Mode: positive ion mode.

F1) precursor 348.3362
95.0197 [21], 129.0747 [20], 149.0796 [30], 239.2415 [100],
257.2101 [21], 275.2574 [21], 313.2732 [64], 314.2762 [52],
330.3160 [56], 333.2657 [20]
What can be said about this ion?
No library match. No formula scored well. tR 1062 s.

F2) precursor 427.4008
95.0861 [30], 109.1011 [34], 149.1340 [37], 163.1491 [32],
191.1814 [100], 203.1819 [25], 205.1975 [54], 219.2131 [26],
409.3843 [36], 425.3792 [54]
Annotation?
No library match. No formula scored well. Small ions: 163.1491 C12H19+, 149.1340 C11H17+, 95.0861 C7H11+. tR 1048 s.

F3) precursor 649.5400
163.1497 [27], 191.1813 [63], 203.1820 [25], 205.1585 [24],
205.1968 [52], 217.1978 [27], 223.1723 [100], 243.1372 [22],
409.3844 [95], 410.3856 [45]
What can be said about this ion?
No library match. No formula scored well. Small ions: 163.1497 C12H19+. tR 1106 s.

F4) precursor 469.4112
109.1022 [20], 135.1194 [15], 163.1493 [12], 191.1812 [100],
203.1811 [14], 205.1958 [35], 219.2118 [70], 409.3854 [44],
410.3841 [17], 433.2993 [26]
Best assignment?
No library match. Candidate ion formulas, none certain: C26H53N4O3+ (score 0.18, explains 70%). Small ions: 163.1493 C12H19+, 109.1022 C8H13+. tR 1110 s.

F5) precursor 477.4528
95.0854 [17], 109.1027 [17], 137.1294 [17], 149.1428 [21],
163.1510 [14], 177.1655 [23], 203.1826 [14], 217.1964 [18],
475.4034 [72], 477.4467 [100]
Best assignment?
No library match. No formula scored well. Small ions: 109.1027 C8H13+. tR 1081 s.

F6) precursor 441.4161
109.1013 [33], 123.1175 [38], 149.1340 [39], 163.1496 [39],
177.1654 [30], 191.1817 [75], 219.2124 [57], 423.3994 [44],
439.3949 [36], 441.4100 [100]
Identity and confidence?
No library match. No formula scored well. Small ions: 163.1496 C12H19+, 149.1340 C11H17+, 123.1175 C9H15+. tR 1084 s.

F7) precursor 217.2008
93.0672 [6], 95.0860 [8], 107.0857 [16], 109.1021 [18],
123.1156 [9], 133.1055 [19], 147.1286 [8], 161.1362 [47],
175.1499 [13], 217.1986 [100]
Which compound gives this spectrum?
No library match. Candidate ion formulas, none certain: C13H29S+ (score 0.11, explains 57%). Precursor loses C4H8 to 161.1362. tR 1040 s.

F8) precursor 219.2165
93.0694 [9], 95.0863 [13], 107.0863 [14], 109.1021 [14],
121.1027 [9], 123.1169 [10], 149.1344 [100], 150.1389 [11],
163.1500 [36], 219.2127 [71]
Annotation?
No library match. No formula scored well. tR 1075 s.

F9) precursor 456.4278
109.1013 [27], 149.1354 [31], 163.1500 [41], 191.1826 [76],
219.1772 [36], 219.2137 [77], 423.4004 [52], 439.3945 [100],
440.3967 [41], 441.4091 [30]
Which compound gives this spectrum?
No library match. No formula scored well. tR 1085 s.

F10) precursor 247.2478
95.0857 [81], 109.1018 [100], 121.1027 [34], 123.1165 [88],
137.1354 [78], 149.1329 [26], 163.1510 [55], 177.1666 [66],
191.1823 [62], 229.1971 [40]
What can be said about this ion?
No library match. No formula scored well. tR 1074 s.

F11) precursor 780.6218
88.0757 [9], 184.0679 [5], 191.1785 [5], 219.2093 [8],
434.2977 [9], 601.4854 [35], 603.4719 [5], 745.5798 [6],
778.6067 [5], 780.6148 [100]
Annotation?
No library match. No formula scored well. Precursor loses H2O + NH3 to 745.5798. Small ions: 88.0757 C4H10NO+. tR 1044 s.

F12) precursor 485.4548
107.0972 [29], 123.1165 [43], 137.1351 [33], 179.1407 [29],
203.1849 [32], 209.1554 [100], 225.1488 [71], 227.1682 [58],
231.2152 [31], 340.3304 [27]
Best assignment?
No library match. No formula scored well. tR 1065 s.

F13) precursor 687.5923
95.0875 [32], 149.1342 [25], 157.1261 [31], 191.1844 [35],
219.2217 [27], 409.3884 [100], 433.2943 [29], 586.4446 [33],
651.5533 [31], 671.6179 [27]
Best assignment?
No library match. No formula scored well. tR 1079 s.

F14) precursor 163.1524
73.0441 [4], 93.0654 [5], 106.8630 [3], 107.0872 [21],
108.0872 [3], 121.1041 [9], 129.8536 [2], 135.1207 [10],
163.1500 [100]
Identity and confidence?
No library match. No formula scored well. Precursor loses C2H4 to 135.1207, C3H6 to 121.1041. tR 1038 s.

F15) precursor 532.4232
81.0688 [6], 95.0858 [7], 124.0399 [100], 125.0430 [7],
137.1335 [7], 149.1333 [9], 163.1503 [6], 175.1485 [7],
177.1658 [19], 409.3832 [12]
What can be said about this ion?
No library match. No formula scored well. Small ions: 149.1333 C11H17+, 137.1335 C10H17+, 95.0858 C7H11+. tR 1096 s.

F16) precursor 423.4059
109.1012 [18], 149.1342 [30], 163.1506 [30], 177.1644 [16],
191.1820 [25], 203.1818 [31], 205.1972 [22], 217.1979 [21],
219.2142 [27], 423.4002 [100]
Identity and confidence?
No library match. No formula scored well. tR 1090 s.

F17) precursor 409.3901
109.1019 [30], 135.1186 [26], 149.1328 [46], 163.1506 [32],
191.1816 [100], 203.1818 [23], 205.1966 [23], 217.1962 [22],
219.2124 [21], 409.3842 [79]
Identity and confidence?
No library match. No formula scored well. Small ions: 149.1328 C11H17+, 109.1019 C8H13+. tR 1115 s.

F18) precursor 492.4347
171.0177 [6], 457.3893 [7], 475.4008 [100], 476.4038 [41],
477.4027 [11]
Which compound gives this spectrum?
Best ion formula, uncertain: C31H58NO3+. This scan alone may not settle the call. tR 1078 s.

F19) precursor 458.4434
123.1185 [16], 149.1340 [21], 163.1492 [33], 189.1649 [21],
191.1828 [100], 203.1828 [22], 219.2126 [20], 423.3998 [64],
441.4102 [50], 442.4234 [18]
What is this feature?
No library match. No formula scored well. Small ions: 163.1492 C12H19+, 149.1340 C11H17+. tR 1087 s.

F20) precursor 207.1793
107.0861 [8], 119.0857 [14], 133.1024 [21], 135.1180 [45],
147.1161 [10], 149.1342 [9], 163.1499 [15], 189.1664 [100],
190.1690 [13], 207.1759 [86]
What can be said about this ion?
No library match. No formula scored well. tR 1074 s.

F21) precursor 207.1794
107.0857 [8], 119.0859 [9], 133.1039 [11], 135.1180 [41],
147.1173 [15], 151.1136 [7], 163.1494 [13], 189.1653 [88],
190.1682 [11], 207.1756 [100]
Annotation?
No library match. No formula scored well. tR 1013 s.

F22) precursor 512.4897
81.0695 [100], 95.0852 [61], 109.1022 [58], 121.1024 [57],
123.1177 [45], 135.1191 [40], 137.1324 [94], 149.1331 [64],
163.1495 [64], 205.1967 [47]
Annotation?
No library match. No formula scored well. Small ions: 163.1495 C12H19+, 149.1331 C11H17+, 123.1177 C9H15+, 121.1024 C9H13+, 109.1022 C8H13+. tR 1098 s.

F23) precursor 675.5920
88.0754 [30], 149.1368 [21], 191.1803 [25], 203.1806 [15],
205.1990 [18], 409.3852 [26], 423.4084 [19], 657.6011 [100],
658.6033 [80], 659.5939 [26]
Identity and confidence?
Best ion formula, uncertain: C43H79O5+. Much of the strong signal is not assigned to this ion. tR 1105 s.

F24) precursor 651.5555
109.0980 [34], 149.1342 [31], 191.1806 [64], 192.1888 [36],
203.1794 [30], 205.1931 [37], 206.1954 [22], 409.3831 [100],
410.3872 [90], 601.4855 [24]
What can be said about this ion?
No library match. No formula scored well. tR 1092 s.

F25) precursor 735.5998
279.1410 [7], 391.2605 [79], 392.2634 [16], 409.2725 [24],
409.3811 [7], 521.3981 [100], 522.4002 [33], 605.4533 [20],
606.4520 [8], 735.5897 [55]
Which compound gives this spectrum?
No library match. Candidate ion formulas, none certain: C40H84N2O7P+ (score 0.10, explains 93%). tR 1083 s.

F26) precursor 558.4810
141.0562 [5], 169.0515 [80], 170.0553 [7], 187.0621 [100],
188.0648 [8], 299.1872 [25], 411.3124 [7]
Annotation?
Best ion formula, uncertain: C34H65NNaO3+. Another ion of the same compound would help confirm this. tR 1042 s.

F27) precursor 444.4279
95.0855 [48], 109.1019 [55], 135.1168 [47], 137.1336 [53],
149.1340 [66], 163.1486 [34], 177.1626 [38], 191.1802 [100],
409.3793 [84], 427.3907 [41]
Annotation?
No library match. No formula scored well. Small ions: 163.1486 C12H19+, 149.1340 C11H17+, 137.1336 C10H17+, 109.1019 C8H13+. tR 1063 s.

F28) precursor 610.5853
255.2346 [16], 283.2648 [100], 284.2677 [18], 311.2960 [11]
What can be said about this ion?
Best ion formula, uncertain: C38H76NO4+. Confidence 0.82. tR 1055 s.
Chance of each structure for C38H76NO4 [M]+: bis(2-hexadecanoyloxyethyl)-dimethylazanium, CCCCCCCCCCCCCCCC(=O)OCC[N+](C)(C)CCOC(=O)CCCCCCCCCCCCCCC: 36%; something else: 64%
Peak assignments: 311.2960 C20H39O2+; 283.2648 C18H35O2+

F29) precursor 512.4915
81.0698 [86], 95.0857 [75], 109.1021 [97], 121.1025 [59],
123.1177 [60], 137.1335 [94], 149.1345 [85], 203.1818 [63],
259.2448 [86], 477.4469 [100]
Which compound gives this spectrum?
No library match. No formula scored well. Small ions: 137.1335 C10H17+, 123.1177 C9H15+, 121.1025 C9H13+, 109.1021 C8H13+. tR 1077 s.

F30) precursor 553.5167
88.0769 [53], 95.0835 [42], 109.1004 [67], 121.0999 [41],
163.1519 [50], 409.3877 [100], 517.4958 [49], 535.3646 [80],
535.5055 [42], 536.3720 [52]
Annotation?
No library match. No formula scored well. Precursor loses H2O to 535.5055, 2 H2O to 517.4958. Small ions: 88.0769 C4H10NO+. tR 1081 s.

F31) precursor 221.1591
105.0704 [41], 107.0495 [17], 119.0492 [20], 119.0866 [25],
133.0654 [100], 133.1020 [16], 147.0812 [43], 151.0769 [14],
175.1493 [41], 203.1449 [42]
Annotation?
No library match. No formula scored well. tR 1057 s.

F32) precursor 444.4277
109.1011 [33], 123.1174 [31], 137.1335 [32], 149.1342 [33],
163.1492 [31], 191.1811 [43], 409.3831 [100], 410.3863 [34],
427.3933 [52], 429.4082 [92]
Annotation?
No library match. No formula scored well. Small ions: 163.1492 C12H19+, 137.1335 C10H17+, 123.1174 C9H15+. tR 1000 s.

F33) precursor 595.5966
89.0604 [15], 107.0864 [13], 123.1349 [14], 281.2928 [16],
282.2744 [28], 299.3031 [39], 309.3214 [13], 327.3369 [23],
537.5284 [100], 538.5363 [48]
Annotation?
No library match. No formula scored well. Small ions: 107.0864 C8H11+, 89.0604 C4H9O2+. tR 1104 s.

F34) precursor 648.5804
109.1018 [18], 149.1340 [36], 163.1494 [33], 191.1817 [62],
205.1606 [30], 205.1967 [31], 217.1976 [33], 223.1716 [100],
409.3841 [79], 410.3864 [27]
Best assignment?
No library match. No formula scored well. Small ions: 163.1494 C12H19+, 149.1340 C11H17+, 109.1018 C8H13+. tR 1070 s.

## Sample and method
Sample origin: Euphorbia amygdaloides
Acquired on: Maxis II q-TOF
Study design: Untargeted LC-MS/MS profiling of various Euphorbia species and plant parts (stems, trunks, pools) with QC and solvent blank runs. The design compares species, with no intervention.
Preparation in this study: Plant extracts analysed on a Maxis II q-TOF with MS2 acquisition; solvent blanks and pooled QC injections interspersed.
Material: stem
Data set: Various plant parts
Keywords: Euphorbia, LC-MS
